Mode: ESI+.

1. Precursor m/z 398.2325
[56.050, 32%] (C3H6N+)
[69.071, 27%] (C5H9+)
[70.066, 33%] (C4H8N+)
[84.081, 26%] (C5H10N+)
[91.055, 22%] (C7H7+)
[105.070, 37%] (C8H9+)
[112.046, 22%]
[119.086, 42%] (C9H11+)
[135.044, 82%] (C8H7O2+)
[136.112, 53%] (C9H14N+)
[143.086, 46%] (C11H11+)
[145.101, 30%] (C11H13+)
[155.085, 59%] (C12H11+)
[157.101, 52%] (C12H13+)
[169.101, 47%] (C13H13+)
[169.847, 25%]
[173.096, 24%] (C12H13O+)
[182.117, 91%] (C10H16NO2+)
[197.132, 45%] (C15H17+)
[221.131, 33%]
[239.144, 43%] (C17H19O+)
[267.137, 100%]
[284.162, 31%]
[303.329, 43%]
[317.239, 25%]
-> Best ion formula, uncertain: C24H32NO4+. Retention 244 s.

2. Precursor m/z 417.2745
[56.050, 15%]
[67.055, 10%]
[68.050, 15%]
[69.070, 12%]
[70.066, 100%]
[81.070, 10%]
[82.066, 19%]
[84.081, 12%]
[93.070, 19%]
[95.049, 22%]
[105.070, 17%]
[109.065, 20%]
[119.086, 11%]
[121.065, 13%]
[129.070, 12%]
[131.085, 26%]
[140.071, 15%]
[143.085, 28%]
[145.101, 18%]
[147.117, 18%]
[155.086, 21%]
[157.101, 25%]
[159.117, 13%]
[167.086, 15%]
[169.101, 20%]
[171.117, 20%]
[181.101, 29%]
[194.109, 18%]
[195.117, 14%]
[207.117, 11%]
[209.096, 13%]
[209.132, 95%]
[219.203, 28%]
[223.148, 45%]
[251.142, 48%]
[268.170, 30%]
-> Low-mass fragments fit 171.117 C13H15+, 169.101 C13H13+, 159.117 C12H15+, 157.101 C12H13+, 155.086 C12H11+, 147.117 C11H15+, 145.101 C11H13+, 143.085 C11H11+, 140.071 C7H10NO2+, 131.085 C10H11+, 129.070 C10H9+, 121.065 C8H9O+, 119.086 C9H11+, 109.065 C7H9O+, 105.070 C8H9+, 95.049 C6H7O+, 93.070 C7H9+, 84.081 C5H10N+, 82.066 C5H8N+, 81.070 C6H9+, 70.066 C4H8N+, 69.070 C5H9+, 68.050 C4H6N+. Often a marker: 70.066 (proline immonium); isomers are possible. Retention 261 s.

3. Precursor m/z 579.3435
[68.050, 60%] (C4H6N+)
[70.066, 57%] (C4H8N+)
[82.066, 10%] (C5H8N+)
[91.054, 13%] (C7H7+)
[93.070, 9%] (C7H9+)
[94.066, 12%] (C6H8N+)
[95.050, 19%] (C6H7O+)
[105.070, 14%] (C8H9+)
[108.081, 17%] (C7H10N+)
[109.065, 25%] (C7H9O+)
[117.070, 11%] (C9H9+)
[119.086, 28%] (C9H11+)
[131.086, 19%] (C10H11+)
[135.044, 46%] (C8H7O2+)
[136.112, 26%] (C9H14N+)
[143.085, 17%] (C11H11+)
[145.101, 31%] (C11H13+)
[147.080, 8%] (C10H11O+)
[157.101, 13%] (C12H13+)
[159.080, 8%] (C11H11O+)
[162.091, 14%] (C10H12NO+)
[164.107, 24%] (C10H14NO+)
[169.101, 16%] (C13H13+)
[171.117, 9%] (C13H15+)
[182.118, 100%] (C10H16NO2+)
[195.117, 10%] (C15H15+)
[197.132, 16%] (C15H17+)
[207.117, 15%] (C16H15+)
[209.132, 8%] (C16H17+)
[221.132, 17%]
[225.127, 12%] (C16H17O+)
[239.144, 32%] (C17H19O+)
[249.127, 16%] (C18H17O+)
[267.138, 18%] (C18H19O2+)
[284.165, 8%] (C18H22NO2+)
[448.248, 9%] (C28H34NO4+)
-> Best ion formula, uncertain: C34H47N2O6+. Retention 267 s.

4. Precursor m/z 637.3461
[94.012, 5%]
[204.100, 8%] (C10H15NNaO2+)
[221.107, 22%] (C15H13N2+)
[274.107, 7%] (C15H16NO4+)
[303.328, 5%]
[340.188, 6%] (C19H27NNaO3+)
[412.249, 12%] (C25H34NO4+)
[414.223, 31%]
[438.223, 11%] (C21H35NaO8+•)
[456.235, 16%]
[536.967, 6%]
[545.284, 16%] (C27H42N2NaO8+ (loss of C7H8))
[580.144, 5%]
[593.939, 6%]
[619.333, 17%]
[637.344, 100%] (precursor)
-> Tentatively Tyr-C8:0, CCCCCCCC(=O)NC(Cc1ccc(O)cc1)C(=O)O or a related isomer (C17H25NO4, [2M+Na]+). This ion alone may not settle the call. Retention 268 s.

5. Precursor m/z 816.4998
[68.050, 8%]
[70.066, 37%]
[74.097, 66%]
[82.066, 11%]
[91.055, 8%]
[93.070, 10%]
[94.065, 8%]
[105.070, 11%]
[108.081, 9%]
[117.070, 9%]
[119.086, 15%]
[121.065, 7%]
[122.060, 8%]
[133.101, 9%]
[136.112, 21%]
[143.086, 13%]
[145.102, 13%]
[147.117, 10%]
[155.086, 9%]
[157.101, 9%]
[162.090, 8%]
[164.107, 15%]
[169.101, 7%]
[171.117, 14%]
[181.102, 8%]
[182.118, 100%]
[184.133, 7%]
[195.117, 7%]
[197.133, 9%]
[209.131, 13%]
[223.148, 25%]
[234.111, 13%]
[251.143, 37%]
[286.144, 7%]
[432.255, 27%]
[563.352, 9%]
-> Low-mass fragments fit 171.117 C13H15+, 169.101 C13H13+, 164.107 C10H14NO+, 157.101 C12H13+, 155.086 C12H11+, 147.117 C11H15+, 145.102 C11H13+, 143.086 C11H11+, 136.112 C9H14N+, 133.101 C10H13+, 121.065 C8H9O+, 119.086 C9H11+, 117.070 C9H9+, 108.081 C7H10N+, 105.070 C8H9+, 94.065 C6H8N+, 93.070 C7H9+, 91.055 C7H7+, 82.066 C5H8N+, 74.097 C4H12N+, 70.066 C4H8N+. Often a marker: 70.066 (proline immonium); isomers are possible. Retention 276 s.

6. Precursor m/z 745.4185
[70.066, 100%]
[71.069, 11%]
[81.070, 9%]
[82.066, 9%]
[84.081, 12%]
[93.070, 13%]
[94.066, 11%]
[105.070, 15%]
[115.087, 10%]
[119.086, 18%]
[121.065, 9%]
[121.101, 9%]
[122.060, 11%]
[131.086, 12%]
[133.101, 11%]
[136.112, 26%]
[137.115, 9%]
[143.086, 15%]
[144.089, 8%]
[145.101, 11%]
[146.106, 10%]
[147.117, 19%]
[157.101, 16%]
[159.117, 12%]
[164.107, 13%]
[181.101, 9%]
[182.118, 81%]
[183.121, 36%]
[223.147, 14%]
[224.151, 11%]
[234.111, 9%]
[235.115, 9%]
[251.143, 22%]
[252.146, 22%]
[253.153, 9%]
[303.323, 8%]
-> Low-mass fragments fit 159.117 C12H15+, 145.101 C11H13+, 143.086 C11H11+, 136.112 C9H14N+, 133.101 C10H13+, 131.086 C10H11+, 122.060 C7H8NO+, 121.101 C9H13+, 121.065 C8H9O+, 119.086 C9H11+, 115.087 C5H11N2O+, 105.070 C8H9+, 94.066 C6H8N+, 93.070 C7H9+, 84.081 C5H10N+, 82.066 C5H8N+, 81.070 C6H9+, 70.066 C4H8N+. Often a marker: 70.066 (proline immonium); isomers are possible. Retention 284 s.

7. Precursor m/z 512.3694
[70.066, 27%] (C4H8N+)
[84.045, 11%] (C4H6NO+)
[102.055, 16%] (C4H8NO2+)
[115.087, 100%] (C5H11N2O+)
[130.050, 8%] (C5H8NO3+)
-> Ion C27H50N3O6+, likely [M+H]+ of C27H49N3O6; structure open. Class: Carboxylic acids and derivatives. Retention 291 s.
Ranked candidates for C27H49N3O6 [M+H]+: CCCCCCCCCCCCCCC(O)CC(=O)NC(CCC(=O)O)C(=O)N1CCCC1C(N)=O (in silico) 0.06 | CCCCCCCCCCCCCCC(O)CC(=O)NC(CCC(=O)O)C(=O)NC1CCCNC1=O (in silico) 0.04 | other 0.90

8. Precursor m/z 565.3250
[70.066, 12%] (C4H8N+)
[146.057, 6%] (C7H9NNaO+)
[164.068, 6%] (C7H11NNaO2+)
[303.315, 10%]
[303.350, 6%]
[382.236, 49%] (C22H33NNaO3+)
[424.245, 21%] (C24H35NNaO4+)
[488.456, 5%]
[547.313, 20%]
[551.645, 5%]
[565.324, 100%] (precursor)
-> Best ion formula, uncertain: C31H46N2NaO6+. Retention 291 s.

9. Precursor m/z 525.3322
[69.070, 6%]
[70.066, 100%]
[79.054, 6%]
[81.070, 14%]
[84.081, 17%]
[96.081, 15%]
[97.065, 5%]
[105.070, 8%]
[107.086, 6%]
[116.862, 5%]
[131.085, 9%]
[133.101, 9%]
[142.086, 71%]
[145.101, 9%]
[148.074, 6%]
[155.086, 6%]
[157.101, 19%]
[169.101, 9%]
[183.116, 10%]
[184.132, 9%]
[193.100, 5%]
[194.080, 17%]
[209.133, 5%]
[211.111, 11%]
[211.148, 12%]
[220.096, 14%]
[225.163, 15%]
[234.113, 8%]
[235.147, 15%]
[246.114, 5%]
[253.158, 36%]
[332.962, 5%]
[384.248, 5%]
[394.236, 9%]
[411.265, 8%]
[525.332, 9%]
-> Low-mass fragments fit 169.101 C13H13+, 142.086 C7H12NO2+, 133.101 C10H13+, 131.085 C10H11+, 107.086 C8H11+, 105.070 C8H9+, 97.065 C6H9O+, 96.081 C6H10N+, 84.081 C5H10N+, 81.070 C6H9+, 79.054 C6H7+, 69.070 C5H9+. Often a marker: 84.081 (lysine or pipecolate immonium); isomers are possible. Retention 292 s.

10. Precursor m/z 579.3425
[68.050, 50%] (C4H6N+)
[70.066, 57%] (C4H8N+)
[79.055, 14%] (C6H7+)
[82.066, 18%] (C5H8N+)
[93.070, 14%] (C7H9+)
[94.065, 17%] (C6H8N+)
[95.049, 12%] (C6H7O+)
[105.070, 17%] (C8H9+)
[109.065, 17%] (C7H9O+)
[119.086, 27%] (C9H11+)
[121.065, 23%] (C8H9O+)
[122.060, 16%] (C7H8NO+)
[131.086, 17%] (C10H11+)
[135.044, 44%] (C8H7O2+)
[136.112, 34%] (C9H14N+)
[143.086, 22%] (C11H11+)
[145.101, 38%] (C11H13+)
[147.080, 11%] (C10H11O+)
[155.085, 14%] (C12H11+)
[157.101, 17%] (C12H13+)
[159.080, 12%] (C11H11O+)
[162.091, 19%] (C10H12NO+)
[164.107, 17%] (C10H14NO+)
[169.101, 19%] (C13H13+)
[171.116, 14%] (C13H15+)
[181.101, 12%] (C14H13+)
[182.118, 100%] (C10H16NO2+)
[195.117, 12%] (C15H15+)
[197.132, 13%]
[207.116, 15%] (C16H15+)
[221.132, 15%] (C17H17+)
[225.127, 18%] (C16H17O+)
[239.144, 25%] (C17H19O+)
[249.127, 15%] (C18H17O+)
[251.143, 30%] (C18H19O+)
[267.138, 26%] (C18H19O2+)
-> Best ion formula, uncertain: C34H47N2O6+. Retention 293 s.

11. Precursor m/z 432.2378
[67.055, 7%] (C5H7+)
[69.034, 8%] (C4H5O+)
[79.054, 5%] (C6H7+)
[81.070, 7%] (C6H9+)
[91.055, 11%] (C7H7+)
[93.071, 12%] (C7H9+)
[105.070, 13%] (C8H9+)
[107.086, 17%] (C8H11+)
[108.081, 5%] (C7H10N+)
[117.071, 6%] (C9H9+)
[119.086, 100%] (C9H11+)
[129.070, 6%] (C10H9+)
[131.086, 14%] (C10H11+)
[133.065, 8%] (C9H9O+)
[133.101, 5%] (C10H13+)
[135.081, 33%] (C9H11O+)
[136.112, 11%] (C9H14N+)
[143.086, 15%] (C11H11+)
[145.101, 20%] (C11H13+)
[155.086, 7%] (C12H11+)
[157.101, 12%] (C12H13+)
[159.117, 5%] (C12H15+)
[162.091, 6%] (C10H12NO+)
[164.107, 6%] (C10H14NO+)
[169.102, 9%] (C13H13+)
[171.117, 7%] (C13H15+)
[174.091, 10%] (C11H12NO+)
[179.085, 5%] (C14H11+)
[181.102, 11%] (C14H13+)
[182.118, 20%] (C10H16NO2+)
[188.108, 5%] (C12H14NO+)
[193.101, 6%] (C15H13+)
[195.117, 7%] (C15H15+)
[209.133, 15%] (C16H17+)
[223.148, 17%] (C17H19+)
[251.143, 12%] (C18H19O+)
-> Best ion formula, uncertain: C24H34NO6+. Retention 308 s.

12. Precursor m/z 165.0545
[79.055, 3%] (C6H7+ (loss of C3H2O3))
[81.070, 3%] (C6H9+ (loss of C3O3))
[91.054, 4%] (C7H7+ (loss of C2H2O3))
[93.071, 2%] (C7H9+ (loss of C2O3))
[95.049, 1%] (C6H7O+ (loss of C3H2O2))
[95.086, 2%]
[104.943, 1%]
[105.070, 1%]
[107.013, 1%]
[107.049, 2%] (C7H7O+ (loss of C2H2O2))
[109.065, 5%] (C7H9O+ (loss of C2O2))
[109.101, 2%]
[117.070, 1%]
[119.086, 9%]
[122.036, 6%] (C7H6O2+•)
[125.059, 1%]
[135.044, 1%] (C8H7O2+ (loss of CH2O))
[141.978, 1%]
[150.031, 12%] (C8H6O3+•)
[165.055, 100%] (precursor)
-> Ion formula C9H9O3+; adduct and structure open. Class: Benzene and substituted derivatives. A better scan would help confirm this. Retention 317 s.

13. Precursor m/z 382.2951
[56.050, 11%] (C3H6N+)
[72.052, 5%]
[74.060, 12%] (C3H8NO+)
[84.045, 77%] (C4H6NO+)
[102.055, 100%] (C4H8NO2+)
[120.065, 23%] (C4H10NO3+)
[222.762, 17%]
[222.810, 6%]
[259.733, 7%]
-> Best ion formula, uncertain: C22H40NO4+. This ion alone may not settle the call. Retention 353 s.

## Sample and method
Organisms in the study include: Botrytis cinerea, Bacillus subtilis
Instrument: Q Exactive HF
This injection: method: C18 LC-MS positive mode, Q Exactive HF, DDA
Data set: Botrytis-Bacillus - Interaction
Tags: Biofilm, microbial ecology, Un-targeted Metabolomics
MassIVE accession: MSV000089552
